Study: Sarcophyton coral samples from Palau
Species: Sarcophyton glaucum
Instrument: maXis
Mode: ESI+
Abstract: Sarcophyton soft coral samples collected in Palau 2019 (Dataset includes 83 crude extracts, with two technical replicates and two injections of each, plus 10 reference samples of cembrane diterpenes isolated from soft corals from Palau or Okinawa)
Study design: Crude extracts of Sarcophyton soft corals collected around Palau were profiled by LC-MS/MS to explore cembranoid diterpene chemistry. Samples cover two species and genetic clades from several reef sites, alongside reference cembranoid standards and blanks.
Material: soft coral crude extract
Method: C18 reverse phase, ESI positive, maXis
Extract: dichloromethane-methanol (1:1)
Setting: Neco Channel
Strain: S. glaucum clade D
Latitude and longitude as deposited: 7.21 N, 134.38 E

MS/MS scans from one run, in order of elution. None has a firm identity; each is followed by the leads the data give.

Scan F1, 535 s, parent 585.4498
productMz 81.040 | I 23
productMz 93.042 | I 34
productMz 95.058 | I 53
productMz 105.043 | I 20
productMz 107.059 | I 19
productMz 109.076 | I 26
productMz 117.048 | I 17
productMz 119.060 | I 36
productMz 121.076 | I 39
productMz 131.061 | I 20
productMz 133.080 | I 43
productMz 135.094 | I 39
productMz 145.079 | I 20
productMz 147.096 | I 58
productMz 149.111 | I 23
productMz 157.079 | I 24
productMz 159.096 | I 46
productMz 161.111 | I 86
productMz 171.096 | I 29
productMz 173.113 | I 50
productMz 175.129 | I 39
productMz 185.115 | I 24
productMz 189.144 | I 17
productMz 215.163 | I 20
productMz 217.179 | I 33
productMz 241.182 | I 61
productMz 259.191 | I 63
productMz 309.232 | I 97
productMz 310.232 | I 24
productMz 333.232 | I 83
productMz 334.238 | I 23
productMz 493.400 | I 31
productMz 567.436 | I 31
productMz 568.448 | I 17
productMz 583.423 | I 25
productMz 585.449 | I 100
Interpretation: Fragments with one fitting formula: 119.060 C7H7N2+, 109.076 C6H9N2+.

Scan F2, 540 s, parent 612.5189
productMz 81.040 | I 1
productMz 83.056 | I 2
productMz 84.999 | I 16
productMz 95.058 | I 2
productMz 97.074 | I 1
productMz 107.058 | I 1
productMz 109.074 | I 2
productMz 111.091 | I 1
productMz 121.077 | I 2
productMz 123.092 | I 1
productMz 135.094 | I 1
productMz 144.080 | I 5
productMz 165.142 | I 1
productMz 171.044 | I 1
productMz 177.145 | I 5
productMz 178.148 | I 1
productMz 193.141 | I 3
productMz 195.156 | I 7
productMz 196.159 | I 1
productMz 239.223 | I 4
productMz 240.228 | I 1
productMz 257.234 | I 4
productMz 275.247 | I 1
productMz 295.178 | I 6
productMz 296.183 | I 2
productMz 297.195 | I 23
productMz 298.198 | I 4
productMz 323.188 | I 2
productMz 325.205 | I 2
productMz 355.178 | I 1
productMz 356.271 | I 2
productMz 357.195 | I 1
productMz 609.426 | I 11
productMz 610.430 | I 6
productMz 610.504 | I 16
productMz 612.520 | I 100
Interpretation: Fragments with one fitting formula: 123.092 C7H11N2+.

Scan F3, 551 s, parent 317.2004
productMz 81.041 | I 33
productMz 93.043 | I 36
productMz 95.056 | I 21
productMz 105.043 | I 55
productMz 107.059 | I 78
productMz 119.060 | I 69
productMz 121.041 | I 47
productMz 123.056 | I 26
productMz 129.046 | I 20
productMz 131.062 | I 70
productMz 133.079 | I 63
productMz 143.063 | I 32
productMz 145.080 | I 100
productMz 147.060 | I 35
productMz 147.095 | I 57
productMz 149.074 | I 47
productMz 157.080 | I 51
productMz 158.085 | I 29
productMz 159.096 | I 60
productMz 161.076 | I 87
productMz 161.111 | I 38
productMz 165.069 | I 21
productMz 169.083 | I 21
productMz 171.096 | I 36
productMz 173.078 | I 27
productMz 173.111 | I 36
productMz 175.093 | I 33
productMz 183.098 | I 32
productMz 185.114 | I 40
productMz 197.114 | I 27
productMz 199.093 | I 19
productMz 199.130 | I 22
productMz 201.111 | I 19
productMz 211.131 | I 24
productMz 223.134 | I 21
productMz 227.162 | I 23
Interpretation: Fragments with one fitting formula: 119.060 C7H7N2+.

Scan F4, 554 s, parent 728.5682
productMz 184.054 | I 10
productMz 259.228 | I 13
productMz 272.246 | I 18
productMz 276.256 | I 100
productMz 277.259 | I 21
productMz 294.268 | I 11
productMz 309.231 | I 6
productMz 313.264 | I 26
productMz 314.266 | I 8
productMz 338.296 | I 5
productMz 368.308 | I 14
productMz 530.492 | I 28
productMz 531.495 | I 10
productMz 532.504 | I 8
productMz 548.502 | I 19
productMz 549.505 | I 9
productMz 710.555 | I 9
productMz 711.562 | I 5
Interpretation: Ion formula probably C41H78NO9+. This scan alone may not settle the call. Some main peaks are unassigned, so the spectrum may be mixed.

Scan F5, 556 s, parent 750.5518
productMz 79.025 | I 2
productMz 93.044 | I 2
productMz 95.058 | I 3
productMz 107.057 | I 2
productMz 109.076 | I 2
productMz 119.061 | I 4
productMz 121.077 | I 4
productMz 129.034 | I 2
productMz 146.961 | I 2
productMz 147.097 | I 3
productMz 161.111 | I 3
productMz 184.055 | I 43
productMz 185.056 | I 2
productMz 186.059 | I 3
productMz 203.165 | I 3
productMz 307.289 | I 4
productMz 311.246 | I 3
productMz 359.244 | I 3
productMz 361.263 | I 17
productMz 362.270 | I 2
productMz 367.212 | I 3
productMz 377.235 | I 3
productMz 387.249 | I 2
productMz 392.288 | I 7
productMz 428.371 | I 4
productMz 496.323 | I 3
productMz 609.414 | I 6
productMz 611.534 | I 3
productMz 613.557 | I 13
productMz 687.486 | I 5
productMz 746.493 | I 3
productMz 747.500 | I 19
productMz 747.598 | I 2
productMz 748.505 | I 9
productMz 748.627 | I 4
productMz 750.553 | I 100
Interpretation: Ion formula probably C41H77NNaO9+. Another ion of the same compound would help confirm this.

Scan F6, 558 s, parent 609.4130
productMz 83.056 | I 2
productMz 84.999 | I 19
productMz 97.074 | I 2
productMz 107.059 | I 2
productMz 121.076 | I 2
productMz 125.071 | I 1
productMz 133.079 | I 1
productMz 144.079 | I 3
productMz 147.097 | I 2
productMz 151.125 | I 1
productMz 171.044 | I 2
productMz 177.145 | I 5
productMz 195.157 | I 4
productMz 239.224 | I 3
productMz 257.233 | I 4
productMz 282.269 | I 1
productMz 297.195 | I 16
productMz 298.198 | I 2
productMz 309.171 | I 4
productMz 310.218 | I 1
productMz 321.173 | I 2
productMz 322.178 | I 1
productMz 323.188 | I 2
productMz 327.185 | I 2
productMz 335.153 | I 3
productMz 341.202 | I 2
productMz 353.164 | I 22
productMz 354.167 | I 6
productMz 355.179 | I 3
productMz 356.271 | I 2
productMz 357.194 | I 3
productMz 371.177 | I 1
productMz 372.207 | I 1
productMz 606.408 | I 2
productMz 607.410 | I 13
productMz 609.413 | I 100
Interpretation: Fragments with one fitting formula: 125.071 C6H9N2O+.

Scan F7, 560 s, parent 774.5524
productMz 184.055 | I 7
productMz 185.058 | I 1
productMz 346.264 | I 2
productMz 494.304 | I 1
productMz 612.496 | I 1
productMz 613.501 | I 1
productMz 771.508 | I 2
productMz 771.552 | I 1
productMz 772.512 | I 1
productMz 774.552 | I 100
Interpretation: Ion formula probably C43H77NNaO9+. This scan alone may not settle the call.

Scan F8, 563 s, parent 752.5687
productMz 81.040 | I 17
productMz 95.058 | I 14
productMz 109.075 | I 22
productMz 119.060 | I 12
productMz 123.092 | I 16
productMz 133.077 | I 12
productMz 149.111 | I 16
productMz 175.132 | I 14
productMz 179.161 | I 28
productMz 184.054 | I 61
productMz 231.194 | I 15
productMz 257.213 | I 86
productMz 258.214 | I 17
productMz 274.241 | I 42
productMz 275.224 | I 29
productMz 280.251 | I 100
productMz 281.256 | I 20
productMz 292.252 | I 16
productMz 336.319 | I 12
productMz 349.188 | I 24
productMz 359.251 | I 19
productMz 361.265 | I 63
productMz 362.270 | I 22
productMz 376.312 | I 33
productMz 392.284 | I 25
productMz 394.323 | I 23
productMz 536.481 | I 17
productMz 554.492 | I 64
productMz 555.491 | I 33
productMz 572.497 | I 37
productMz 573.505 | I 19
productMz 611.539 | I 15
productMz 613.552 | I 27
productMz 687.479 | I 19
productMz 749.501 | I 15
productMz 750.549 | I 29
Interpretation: Ion formula probably C43H78NO9+.

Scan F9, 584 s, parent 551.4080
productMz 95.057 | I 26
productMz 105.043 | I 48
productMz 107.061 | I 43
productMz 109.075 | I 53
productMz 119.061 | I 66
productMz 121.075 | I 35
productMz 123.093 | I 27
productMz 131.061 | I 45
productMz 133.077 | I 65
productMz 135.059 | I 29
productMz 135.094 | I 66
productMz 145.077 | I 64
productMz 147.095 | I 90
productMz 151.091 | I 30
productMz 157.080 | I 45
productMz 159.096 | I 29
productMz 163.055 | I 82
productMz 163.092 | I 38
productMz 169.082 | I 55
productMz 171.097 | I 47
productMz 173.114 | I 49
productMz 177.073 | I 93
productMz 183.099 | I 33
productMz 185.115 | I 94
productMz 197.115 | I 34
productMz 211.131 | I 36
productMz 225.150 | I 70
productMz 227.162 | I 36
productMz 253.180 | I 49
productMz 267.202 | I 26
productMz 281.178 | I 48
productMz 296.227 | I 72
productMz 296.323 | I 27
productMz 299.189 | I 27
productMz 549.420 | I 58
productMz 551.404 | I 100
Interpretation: Fragments with one fitting formula: 163.055 C13H7+, 119.061 C7H7N2+.

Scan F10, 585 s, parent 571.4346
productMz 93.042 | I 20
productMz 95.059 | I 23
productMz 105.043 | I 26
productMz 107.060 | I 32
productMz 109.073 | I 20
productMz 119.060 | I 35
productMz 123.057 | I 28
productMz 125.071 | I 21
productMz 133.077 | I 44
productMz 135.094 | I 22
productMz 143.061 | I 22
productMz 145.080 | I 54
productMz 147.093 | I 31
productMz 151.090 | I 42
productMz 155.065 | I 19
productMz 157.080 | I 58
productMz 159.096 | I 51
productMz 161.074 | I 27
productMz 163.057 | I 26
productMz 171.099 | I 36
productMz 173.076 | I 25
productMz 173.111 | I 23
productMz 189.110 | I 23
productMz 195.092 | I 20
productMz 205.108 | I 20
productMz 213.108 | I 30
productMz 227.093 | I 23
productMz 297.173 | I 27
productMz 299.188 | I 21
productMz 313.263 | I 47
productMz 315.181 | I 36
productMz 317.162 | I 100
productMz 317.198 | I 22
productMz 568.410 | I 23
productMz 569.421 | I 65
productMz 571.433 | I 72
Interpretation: Fragments with one fitting formula: 143.061 C9H7N2+, 125.071 C6H9N2O+, 119.060 C7H7N2+.

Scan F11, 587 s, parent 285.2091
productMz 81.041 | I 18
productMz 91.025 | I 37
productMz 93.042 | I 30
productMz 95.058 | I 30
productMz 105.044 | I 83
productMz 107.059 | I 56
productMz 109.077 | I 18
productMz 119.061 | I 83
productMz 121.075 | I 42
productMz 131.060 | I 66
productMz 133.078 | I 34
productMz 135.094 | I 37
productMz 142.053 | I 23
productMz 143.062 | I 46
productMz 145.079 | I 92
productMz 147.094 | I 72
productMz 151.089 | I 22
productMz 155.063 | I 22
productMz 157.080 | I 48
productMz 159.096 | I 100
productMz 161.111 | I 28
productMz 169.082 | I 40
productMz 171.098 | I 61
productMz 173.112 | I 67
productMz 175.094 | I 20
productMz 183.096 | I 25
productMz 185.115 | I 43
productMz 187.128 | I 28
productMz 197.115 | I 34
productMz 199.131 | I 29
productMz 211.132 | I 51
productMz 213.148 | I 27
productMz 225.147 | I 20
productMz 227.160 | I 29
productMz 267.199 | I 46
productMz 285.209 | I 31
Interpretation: Neutral losses: H2O to 267.199. Fragments with one fitting formula: 119.061 C7H7N2+.

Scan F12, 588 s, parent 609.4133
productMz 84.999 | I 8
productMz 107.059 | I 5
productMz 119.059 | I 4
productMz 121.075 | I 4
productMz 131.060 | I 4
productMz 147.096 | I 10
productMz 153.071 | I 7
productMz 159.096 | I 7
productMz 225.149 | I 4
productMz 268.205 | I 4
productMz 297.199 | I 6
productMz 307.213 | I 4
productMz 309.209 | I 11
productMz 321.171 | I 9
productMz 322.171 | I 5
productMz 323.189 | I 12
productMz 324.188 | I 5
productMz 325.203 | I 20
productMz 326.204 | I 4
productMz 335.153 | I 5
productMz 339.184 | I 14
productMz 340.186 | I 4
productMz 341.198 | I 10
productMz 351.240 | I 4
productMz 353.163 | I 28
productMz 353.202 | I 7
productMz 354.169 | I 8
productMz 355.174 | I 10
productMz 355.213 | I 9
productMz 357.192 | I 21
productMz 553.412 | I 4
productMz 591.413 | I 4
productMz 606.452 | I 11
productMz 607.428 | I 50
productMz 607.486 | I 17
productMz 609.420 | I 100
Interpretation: Unknown.

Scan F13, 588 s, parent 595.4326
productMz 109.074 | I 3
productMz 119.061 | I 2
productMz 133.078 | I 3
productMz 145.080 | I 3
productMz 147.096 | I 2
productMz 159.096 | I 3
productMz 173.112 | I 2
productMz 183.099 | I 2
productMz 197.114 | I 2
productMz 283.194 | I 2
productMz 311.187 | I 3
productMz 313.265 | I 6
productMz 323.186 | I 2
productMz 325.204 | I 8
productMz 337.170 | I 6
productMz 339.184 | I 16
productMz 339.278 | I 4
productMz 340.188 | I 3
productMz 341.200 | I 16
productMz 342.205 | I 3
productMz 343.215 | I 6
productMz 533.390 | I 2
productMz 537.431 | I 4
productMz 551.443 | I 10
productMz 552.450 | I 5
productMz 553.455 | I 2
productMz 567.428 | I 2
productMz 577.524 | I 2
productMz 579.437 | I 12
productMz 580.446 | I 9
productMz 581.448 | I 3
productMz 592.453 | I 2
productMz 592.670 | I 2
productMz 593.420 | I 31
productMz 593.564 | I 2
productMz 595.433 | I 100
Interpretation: Neutral losses: CO2 to 551.443. Fragments with one fitting formula: 119.061 C7H7N2+.

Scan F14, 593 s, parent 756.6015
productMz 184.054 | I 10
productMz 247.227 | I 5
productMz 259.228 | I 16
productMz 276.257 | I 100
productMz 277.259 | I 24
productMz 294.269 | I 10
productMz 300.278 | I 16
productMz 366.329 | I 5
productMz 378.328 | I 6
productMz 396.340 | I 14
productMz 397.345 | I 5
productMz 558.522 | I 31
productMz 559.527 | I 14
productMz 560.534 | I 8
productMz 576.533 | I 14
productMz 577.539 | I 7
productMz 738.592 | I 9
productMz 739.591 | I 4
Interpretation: Ion formula probably C43H82NO9+. This scan alone may not settle the call. Some main peaks are unassigned, so the spectrum may be mixed.

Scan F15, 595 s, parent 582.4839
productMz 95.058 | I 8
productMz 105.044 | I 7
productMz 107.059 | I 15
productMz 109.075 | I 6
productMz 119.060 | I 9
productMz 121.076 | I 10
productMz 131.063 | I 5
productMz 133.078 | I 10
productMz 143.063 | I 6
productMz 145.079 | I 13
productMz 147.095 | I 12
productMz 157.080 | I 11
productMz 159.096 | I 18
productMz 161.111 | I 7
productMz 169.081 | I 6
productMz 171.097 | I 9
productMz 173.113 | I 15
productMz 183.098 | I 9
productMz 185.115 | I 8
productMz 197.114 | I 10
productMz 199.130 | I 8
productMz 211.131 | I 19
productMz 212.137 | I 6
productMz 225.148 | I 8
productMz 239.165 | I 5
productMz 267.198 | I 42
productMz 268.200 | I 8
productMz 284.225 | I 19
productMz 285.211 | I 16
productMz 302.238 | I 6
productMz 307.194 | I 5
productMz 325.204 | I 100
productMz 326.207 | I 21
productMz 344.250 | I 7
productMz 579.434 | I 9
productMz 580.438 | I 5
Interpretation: Fragments with one fitting formula: 119.060 C7H7N2+.

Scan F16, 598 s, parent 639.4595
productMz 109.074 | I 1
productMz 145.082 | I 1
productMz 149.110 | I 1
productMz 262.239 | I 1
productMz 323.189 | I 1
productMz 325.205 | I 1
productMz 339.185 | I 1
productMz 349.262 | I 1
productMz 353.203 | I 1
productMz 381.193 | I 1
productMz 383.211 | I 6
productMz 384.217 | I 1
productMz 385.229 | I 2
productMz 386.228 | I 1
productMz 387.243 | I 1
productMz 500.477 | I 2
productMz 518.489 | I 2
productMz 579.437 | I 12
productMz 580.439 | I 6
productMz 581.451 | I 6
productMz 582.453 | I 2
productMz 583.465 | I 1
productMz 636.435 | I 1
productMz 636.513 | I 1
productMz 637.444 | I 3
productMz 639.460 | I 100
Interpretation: Ion formula probably C38H64NaO6+.
